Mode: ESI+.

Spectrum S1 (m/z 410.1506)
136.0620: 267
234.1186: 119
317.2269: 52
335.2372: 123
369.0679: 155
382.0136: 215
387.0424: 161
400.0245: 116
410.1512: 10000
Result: Precursor loses C6H8O6 to 234.1186. Small ions: 136.0620 C5H6N5+. Collision energy 20.

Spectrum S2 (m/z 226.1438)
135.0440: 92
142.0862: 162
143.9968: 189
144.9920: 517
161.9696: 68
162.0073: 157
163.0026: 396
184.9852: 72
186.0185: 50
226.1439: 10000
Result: Tentative composition C12H20NO3+. The call may need more than this one scan. Collision energy 10.

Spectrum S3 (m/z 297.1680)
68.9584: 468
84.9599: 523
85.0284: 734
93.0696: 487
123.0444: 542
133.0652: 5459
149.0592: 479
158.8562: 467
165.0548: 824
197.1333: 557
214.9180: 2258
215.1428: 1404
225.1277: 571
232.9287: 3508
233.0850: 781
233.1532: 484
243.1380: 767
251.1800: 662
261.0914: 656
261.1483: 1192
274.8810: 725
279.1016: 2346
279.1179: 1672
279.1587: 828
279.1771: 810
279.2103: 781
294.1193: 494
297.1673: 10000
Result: Precursor loses H2O to 279.1587. Small ions: 123.0444 C7H7O2+, 93.0696 C7H9+, 85.0284 C4H5O2+. Collision energy 20.

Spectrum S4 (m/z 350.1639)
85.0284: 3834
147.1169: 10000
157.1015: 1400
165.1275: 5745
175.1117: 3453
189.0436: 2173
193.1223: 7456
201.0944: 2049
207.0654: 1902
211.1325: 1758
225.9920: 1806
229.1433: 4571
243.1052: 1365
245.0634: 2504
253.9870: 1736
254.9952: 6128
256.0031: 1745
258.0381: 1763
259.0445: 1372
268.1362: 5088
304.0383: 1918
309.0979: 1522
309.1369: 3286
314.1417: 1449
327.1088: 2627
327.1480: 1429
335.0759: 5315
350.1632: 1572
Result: Composition C15H28NO6S+; not identified further. A better scan would help confirm this. (p = 0.98). Collision energy 30.
Assigned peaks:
  350.1632: precursor
  314.1417: C15H24NO4S+
  309.1369: C13H25O6S+
  268.1362: C14H22NO2S+
  243.1052: C12H19O3S+
  229.1433: C12H21O4+
  211.1325: C12H19O3+
  201.0944: C10H17O2S+
  193.1223: C12H17O2+
  175.1117: C12H15O+
  165.1275: C11H17O+
  157.1015: C12H13+
  147.1169: C11H15+
  85.0284: C4H5O2+

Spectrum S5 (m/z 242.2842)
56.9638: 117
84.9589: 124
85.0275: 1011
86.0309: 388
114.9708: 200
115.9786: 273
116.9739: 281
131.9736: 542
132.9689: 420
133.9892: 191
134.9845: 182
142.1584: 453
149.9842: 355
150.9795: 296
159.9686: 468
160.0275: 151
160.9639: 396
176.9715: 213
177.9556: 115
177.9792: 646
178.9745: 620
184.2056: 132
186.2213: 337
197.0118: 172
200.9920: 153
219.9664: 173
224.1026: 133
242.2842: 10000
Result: Tentative composition C16H36N+. Collision energy 25.

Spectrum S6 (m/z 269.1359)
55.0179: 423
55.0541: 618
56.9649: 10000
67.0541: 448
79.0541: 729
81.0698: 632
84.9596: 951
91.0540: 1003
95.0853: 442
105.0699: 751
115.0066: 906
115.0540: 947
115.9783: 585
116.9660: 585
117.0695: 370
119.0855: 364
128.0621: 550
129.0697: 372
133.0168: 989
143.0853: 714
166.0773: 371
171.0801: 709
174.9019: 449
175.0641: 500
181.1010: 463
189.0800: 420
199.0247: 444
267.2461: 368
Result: Tentative composition C12H22NaO5+. Some main peaks are unassigned, so the spectrum may be mixed. Collision energy 60.

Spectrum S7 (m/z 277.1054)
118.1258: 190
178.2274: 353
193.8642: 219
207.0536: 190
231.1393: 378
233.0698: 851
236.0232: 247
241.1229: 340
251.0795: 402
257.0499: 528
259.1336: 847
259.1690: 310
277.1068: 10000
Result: Tentative composition C10H22KO6+. Another ion of the same compound would help confirm this. Collision energy 15.

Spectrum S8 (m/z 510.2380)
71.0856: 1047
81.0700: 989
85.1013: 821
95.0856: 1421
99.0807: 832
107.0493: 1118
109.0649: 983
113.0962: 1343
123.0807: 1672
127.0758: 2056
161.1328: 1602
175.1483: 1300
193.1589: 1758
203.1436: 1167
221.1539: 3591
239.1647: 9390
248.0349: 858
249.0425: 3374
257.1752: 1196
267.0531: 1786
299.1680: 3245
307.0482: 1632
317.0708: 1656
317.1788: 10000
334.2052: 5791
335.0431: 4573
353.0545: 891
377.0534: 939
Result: Precursor loses C6H8O6 to 334.2052. Small ions: 161.1328 C12H17+, 127.0758 C7H11O2+, 123.0807 C8H11O+, 113.0962 C7H13O+, 109.0649 C7H9O+, 107.0493 C7H7O+, 99.0807 C6H11O+, 95.0856 C7H11+, 85.1013 C6H13+, 81.0700 C6H9+, 71.0856 C5H11+. Collision energy 30.

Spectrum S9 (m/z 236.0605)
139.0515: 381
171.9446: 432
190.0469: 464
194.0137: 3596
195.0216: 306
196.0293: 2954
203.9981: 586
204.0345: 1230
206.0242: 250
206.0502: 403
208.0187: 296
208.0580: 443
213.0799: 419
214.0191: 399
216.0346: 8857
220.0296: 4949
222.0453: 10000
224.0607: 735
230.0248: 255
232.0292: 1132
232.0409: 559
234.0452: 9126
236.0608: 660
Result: Candidate ion formulas, none certain: C10H16Cl2NO+ (72% of fragment height). Precursor loses CH4O to 204.0345, C3H6 to 194.0137. Collision energy 20.

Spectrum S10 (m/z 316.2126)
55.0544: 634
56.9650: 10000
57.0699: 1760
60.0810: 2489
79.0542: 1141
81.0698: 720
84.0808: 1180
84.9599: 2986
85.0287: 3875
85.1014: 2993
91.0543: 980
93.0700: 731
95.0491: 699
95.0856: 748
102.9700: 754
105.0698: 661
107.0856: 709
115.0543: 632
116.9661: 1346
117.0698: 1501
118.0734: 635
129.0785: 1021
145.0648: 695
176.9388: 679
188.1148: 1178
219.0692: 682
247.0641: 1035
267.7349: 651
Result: Composition C16H30NO5+; not identified further. A better scan would help confirm this. Some main peaks are unassigned, so the spectrum may be mixed. Collision energy 60.

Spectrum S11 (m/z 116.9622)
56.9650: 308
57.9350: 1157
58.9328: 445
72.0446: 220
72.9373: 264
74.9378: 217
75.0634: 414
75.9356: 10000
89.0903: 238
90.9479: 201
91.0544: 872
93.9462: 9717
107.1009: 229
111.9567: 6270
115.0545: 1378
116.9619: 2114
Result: Reads as inorganic or metal-containing ion. (p = 0.80). Collision energy 30.

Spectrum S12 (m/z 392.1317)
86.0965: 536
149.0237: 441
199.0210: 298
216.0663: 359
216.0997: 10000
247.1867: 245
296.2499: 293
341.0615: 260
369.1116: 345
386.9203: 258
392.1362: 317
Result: Candidate ion formulas, none certain: C17H23NNaO8+ (52% of fragment height). Precursor loses C6H8O6 to 216.0997. Small ions: 86.0965 C5H12N+. Collision energy 30.

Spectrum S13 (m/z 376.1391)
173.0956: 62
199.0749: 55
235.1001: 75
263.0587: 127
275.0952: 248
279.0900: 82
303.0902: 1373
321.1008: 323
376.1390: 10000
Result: Tentative composition C14H27NNaO7S+. Another ion of the same compound would help confirm this. (p = 0.72). Collision energy 25.
Assigned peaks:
  376.1390: precursor
  321.1008: C13H21O7S+
  303.0902: C13H19O6S+
  279.0900: C11H19O6S+
  275.0952: C12H19O5S+
  263.0587: C10H15O6S+
  235.1001: C10H19O4S+
  199.0749: C13H11O2+
  173.0956: C12H13O+

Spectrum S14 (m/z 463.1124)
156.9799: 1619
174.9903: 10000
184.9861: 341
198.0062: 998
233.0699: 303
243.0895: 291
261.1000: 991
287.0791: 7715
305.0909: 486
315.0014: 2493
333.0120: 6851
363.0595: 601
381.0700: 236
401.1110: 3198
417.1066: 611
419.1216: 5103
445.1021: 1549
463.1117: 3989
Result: Candidate ion formulas, none certain: C19H24KN2O9+ (91% of fragment height); C18H24ClN2O10+ (91% of fragment height). Precursor loses H2O to 445.1021, CO2 to 419.1216, C6H8O6 to 287.0791. Collision energy 20.

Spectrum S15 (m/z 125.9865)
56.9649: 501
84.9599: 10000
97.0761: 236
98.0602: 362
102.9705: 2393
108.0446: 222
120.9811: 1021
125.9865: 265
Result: Probably not a sample metabolite as such: calcium adduct ion, CaC3H4NO2+. (p = 0.65). Collision energy 20.

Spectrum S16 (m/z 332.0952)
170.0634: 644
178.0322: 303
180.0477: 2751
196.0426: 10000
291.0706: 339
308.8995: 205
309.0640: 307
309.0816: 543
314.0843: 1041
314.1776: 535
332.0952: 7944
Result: Likely formula C17H17NO4S ([M+H]+, ion C17H18NO4S+). A better scan would help confirm this. (p = 0.93). Collision energy 10.
Assigned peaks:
  332.0952: precursor
  314.0843: C17H16NO3S+
  196.0426: C9H10NO2S+
  180.0477: C9H10NOS+
  170.0634: C8H12NOS+
Possible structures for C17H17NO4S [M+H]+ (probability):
  O=C1C(O)C(c2ccc(O)cc2)Sc2ccccc2N1CCO (in silico) (17%)
  O=C1C(O)C(c2ccccc2O)Sc2ccccc2N1CCO (in silico) (3%)
  something else (80%)

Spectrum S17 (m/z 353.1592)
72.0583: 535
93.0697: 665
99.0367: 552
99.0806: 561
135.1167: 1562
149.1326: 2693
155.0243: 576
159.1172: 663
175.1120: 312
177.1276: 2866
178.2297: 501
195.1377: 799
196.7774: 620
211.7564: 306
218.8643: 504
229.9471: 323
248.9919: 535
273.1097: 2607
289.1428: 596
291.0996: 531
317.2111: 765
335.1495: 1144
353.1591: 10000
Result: Candidate ion formulas, none certain: C13H26ClN4O5+ (69% of fragment height). Precursor loses H2O to 335.1495, CH2O2 + H2O to 289.1428, C6H8O6 to 177.1276. Small ions: 159.1172 C12H15+, 149.1326 C11H17+, 135.1167 C10H15+, 99.0806 C6H11O+, 93.0697 C7H9+. Collision energy 15.

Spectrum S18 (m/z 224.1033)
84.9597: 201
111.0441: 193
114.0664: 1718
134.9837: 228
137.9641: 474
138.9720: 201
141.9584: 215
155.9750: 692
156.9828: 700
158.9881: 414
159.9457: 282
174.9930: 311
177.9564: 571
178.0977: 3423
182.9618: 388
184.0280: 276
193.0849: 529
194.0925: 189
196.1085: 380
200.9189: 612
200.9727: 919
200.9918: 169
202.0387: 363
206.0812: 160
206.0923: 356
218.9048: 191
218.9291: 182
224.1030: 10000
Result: Tentative composition C10H14N3O3+. (p = 0.88). Collision energy 20.
Assigned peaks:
  224.1030: precursor
  206.0923: C10H12N3O2+
  196.1085: C9H14N3O2+
  194.0925: C9H12N3O2+
  193.0849: C9H11N3O2+•
  178.0977: C9H12N3O+
  114.0664: C4H8N3O+
  111.0441: C6H7O2+

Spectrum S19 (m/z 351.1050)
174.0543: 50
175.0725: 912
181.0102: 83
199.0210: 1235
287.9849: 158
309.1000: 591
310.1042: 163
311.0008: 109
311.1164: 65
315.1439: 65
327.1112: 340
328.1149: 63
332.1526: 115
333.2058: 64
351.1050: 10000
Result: Tentative composition C15H20NaO8+. (p = 0.68). Collision energy 10.
Assigned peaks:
  351.1050: precursor
  199.0210: C6H8NaO6+
  181.0102: C6H6NaO5+
  175.0725: C9H12NaO2+

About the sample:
Organism listed for the study: Homo sapiens
Study: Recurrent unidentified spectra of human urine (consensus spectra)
